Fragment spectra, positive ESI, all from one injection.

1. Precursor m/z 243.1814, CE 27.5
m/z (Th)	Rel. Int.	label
53.0396	63	C4H5+
60.0566	312
69.0707	255	C5H9+
70.0659	592	C4H8N+
71.0500	51	C4H7O+
72.0816	65	C4H10N+
81.0342	183	C5H5O+
84.0450	90	C4H6NO+
84.0814	41	C5H10N+
86.0972	142	C5H12N+
97.0289	136	C5H5O2+
99.0445	410	C5H7O2+
109.0288	272	C6H5O2+
112.0871	78	C5H10N3+
115.0871	90	C5H11N2O+
116.0710	559	C5H10NO2+
127.0392	38
128.1185	113	C6H14N3+
130.0976	183	C5H12N3O+
132.1024	56
133.0975	81	C5H13N2O2+
156.1025	47	C8H14NO2+
158.0925	204	C6H12N3O2+
175.1189	206	C6H15N4O2+
197.1289	42	C10H17N2O2+
198.1601	117	C10H20N3O+
243.1822	1000	C11H23N4O2+ (precursor)
[M+H]+ of C11H22N4O2; best candidate, uncertain: CC(C)=CCN=C(N)NCCCC(N)C(=O)O. Class: Carboxylic acids and derivatives. Confidence 0.65.
Candidates for C11H22N4O2 [M+H]+, with the chance of each: CC(C)=CCN=C(N)NCCCC(N)C(=O)O, p=0.65 | other, p=0.35

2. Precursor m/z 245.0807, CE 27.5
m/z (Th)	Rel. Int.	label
128.0624	43
156.0567	41
159.0440	38	C10H7O2+
171.0442	49	C11H7O2+
174.0676	130	C11H10O2+•
184.0522	76	C12H8O2+•
186.0678	47
187.0387	49	C11H7O3+
201.0546	60	C12H9O3+
202.0625	726	C12H10O3+•
212.0466	42
216.0416	58
230.0576	80	C13H10O4+•
234.0522	238
245.0808	1000	C14H13O4+ (precursor)
Ion C14H13O4+, likely [M+H]+ of C14H12O4; structure open. Confidence 0.72.

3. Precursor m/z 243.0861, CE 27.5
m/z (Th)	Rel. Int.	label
53.0396	112
69.0341	110	C4H5O+
71.0499	85	C4H7O+
81.0342	404	C5H5O+
85.0289	47	C4H5O2+
97.0289	299	C5H5O2+
99.0446	840	C5H7O2+
109.0288	299	C6H5O2+
121.0650	1000	C8H9O+
123.0551	48
127.0391	107	C6H7O3+
127.0499	47
155.0700	41	C8H11O3+
197.1649	404
243.0852	73	C11H15O6+ (precursor)
Tentative composition C11H15O6+. Confidence 0.77.

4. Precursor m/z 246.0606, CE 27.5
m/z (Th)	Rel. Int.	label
53.0396	819	C4H5+
55.0189	229	C3H3O+
69.0343	67	C4H5O+
71.0499	53	C4H7O+
81.0343	341	C5H5O+
97.0290	344	C5H5O2+
99.0445	140	C5H7O2+
109.0288	1000	C6H5O2+
127.0391	466	C6H7O3+
Tentative composition C9H12NO7+. Confidence 0.88.

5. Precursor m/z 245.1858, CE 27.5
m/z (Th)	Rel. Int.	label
69.0707	66	C5H9+
86.0971	1000	C5H12N+
245.1860	40	C12H25N2O3+ (precursor)
[M+H]+ of C12H24N2O3; a weak lead is H-Leu-Ile-OH, CCC(C)C(NC(=O)C(N)CC(C)C)C(=O)O or something close to it. Class: Carboxylic acids and derivatives. Confidence 0.52.
Candidates for C12H24N2O3 [M+H]+, with the chance of each: Isoleucylisoleucine, CCC(C)C(N)C(=O)NC(C(=O)O)C(C)CC, p=0.06 | Leucylleucine, CC(C)CC(N)C(=O)NC(CC(C)C)C(=O)O, p=0.05 | H-Leu-Ile-OH, CCC(C)C(NC(=O)C(N)CC(C)C)C(=O)O, p=0.05 | H-Ile-Leu-OH, CCC(C)C(N)C(=O)NC(CC(C)C)C(=O)O, p=0.04 | other, p=0.80

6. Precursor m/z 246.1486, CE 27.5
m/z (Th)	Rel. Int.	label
55.0552	84	C4H7+
137.0595	12	C8H9O2+
161.0599	13	C10H9O2+
164.0706	257	C9H10NO2+
175.0755	14	C11H11O2+
177.0784	157	C10H11NO2+•
178.0860	19	C10H12NO2+
244.1331	50
246.1487	1000	C15H20NO2+ (precursor)
Ion C15H20NO2+, likely [M+H]+ of C15H19NO2; structure open. Confidence 0.75.

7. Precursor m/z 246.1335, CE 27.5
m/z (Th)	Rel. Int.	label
55.0552	59	C4H7+
70.0660	1000	C4H8N+
99.0445	45	C5H7O2+
117.0549	174	C5H9O3+
130.0864	870	C6H12NO2+
246.1337	311	C11H20NO5+ (precursor)
Ion C11H20NO5+, likely [M+H]+ of C11H19NO5; structure open. Confidence 0.73.

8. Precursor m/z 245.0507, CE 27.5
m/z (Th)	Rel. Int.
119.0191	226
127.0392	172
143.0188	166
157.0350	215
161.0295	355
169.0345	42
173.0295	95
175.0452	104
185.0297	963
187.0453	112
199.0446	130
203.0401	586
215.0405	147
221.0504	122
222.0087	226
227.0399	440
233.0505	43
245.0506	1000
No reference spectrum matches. Tentative formulas, best first: C9H14N2O2PS+ 0.11. Precursor loses H2O to 227.0399, CH2O to 215.0405, C2H2O to 203.0401, C2H4O2 to 185.0297.

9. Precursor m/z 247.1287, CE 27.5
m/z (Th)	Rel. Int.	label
55.0552	48	C4H7+
72.0816	1000	C4H10N+ valine immonium
84.0451	614	C4H6NO+
98.9846	48
118.0865	501	C5H12NO2+ from *NC(C(=O)O)C(C)C
130.0501	170	C5H8NO3+ from *C(=O)CCC(N)C(=O)O
156.1018	60	C8H14NO2+
173.0595	80
184.0969	250	C9H14NO3+
230.1020	126	C10H16NO5+
247.1299	148	C10H19N2O5+ (precursor)
Likely gamma-glutamylvaline, CC(C)C(NC(=O)CCC(N)C(=O)O)C(=O)O (C10H18N2O5, [M+H]+). Class: Carboxylic acids and derivatives. Confidence 0.71.
Candidates for C10H18N2O5 [M+H]+, with the chance of each: gamma-glutamylvaline, CC(C)C(NC(=O)CCC(N)C(=O)O)C(=O)O, p=0.71 | 2-amino-5-[[(1S)-1-carboxybutyl]amino]-5-oxopentanoic acid, CCCC(NC(=O)CCC(N)C(=O)O)C(=O)O, p=0.04 | other, p=0.25

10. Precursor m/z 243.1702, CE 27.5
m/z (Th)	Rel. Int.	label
53.0395	31	C4H5+
69.0342	30	C4H5O+
81.0343	98	C5H5O+
84.0816	24	C5H10N+
85.0290	26	C4H5O2+
93.0704	43	C7H9+
97.0290	75	C5H5O2+
99.0446	202	C5H7O2+
109.0288	69	C6H5O2+
121.0651	597	C8H9O+
123.0552	43	C6H7N2O+
127.0392	32	C6H7O3+
197.0386	56
197.1649	384	C11H21N2O+
243.1703	1000	C12H23N2O3+ (precursor)
Ion C12H23N2O3+, likely [M+H]+ of C12H22N2O3; structure open. Confidence 0.84.

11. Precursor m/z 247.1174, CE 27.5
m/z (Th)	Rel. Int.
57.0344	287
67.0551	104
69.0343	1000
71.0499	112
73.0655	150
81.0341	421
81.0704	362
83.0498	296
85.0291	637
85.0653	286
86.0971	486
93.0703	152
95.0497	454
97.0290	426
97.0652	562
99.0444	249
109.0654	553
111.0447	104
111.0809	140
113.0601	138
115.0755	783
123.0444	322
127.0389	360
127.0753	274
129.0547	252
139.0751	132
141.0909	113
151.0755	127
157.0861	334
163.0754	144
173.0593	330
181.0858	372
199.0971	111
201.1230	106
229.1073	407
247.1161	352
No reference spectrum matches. Formula: undetermined. Precursor loses H2O to 229.1073, C5H8O4 to 115.0755, C6H10O5 to 85.0653, C6H12O6 to 67.0551. Small ions: 157.0861 C8H13O3+, 141.0909 C8H13O2+, 129.0547 C6H9O3+, 127.0753 C7H11O2+, 127.0389 C6H7O3+, 115.0755 C6H11O2+, 113.0601 C6H9O2+, 111.0809 C7H11O+, 111.0447 C6H7O2+, 109.0654 C7H9O+, 99.0444 C5H7O2+, 97.0652 C6H9O+, 97.0290 C5H5O2+, 95.0497 C6H7O+, 93.0703 C7H9+, 86.0971 C5H12N+, 85.0653 C5H9O+, 85.0291 C4H5O2+, 83.0498 C5H7O+, 81.0704 C6H9+, 81.0341 C5H5O+, 73.0655 C4H9O+, 71.0499 C4H7O+. Possible markers: 86.0971 (leucine or isoleucine immonium).

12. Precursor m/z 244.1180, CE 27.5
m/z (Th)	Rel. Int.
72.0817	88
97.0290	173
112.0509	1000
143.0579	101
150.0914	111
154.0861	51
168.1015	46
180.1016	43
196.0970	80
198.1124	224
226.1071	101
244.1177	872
Ion C11H18NO5+, likely [M+H]+ of C11H17NO5; structure open.

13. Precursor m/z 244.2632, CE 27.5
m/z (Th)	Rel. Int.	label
57.0708	49	C4H9+
58.0660	99	C3H8N+
62.0610	39	C2H8NO+
71.0863	26	C5H11+
72.0814	24	C4H10N+
76.0764	90	C3H10NO+
85.1018	9	C6H13+
226.2522	31	C15H32N+
244.2633	1000	C15H34NO+ (precursor)
Ion C15H34NO+, likely [M+H]+ of C15H33NO; structure open. Confidence 0.87.

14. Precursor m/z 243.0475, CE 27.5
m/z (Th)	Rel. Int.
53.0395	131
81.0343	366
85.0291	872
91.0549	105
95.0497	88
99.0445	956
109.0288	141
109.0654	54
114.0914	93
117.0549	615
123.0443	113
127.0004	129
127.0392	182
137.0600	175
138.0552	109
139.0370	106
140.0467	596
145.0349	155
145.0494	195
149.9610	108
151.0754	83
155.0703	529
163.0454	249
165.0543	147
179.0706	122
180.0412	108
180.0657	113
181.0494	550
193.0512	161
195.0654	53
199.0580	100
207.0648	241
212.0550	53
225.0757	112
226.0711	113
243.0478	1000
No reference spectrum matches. Tentative formulas, best first: C8H12NaO7+ 0.08. Precursor loses CO2 to 199.0580. Small ions: 138.0552 C7H8NO2+, 127.0392 C6H7O3+, 117.0549 C5H9O3+, 99.0445 C5H7O2+, 91.0549 C7H7+, 85.0291 C4H5O2+.

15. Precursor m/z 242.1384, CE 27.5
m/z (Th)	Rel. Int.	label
84.0814	1000	C5H10N+
136.0619	59
242.1383	552	C12H20NO4+ (precursor)
Ion C12H20NO4+, likely [M+H]+ of C12H19NO4; structure open. Confidence 0.86.

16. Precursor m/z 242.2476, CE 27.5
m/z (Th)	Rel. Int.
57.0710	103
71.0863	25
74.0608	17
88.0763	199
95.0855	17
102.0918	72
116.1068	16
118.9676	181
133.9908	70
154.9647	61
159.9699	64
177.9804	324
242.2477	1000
Tentative composition C15H32NO+. This spectrum alone may not be enough to confirm it.

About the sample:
Organism listed for the study: Coptis chinensis
MS platform: Q Exactive
Title: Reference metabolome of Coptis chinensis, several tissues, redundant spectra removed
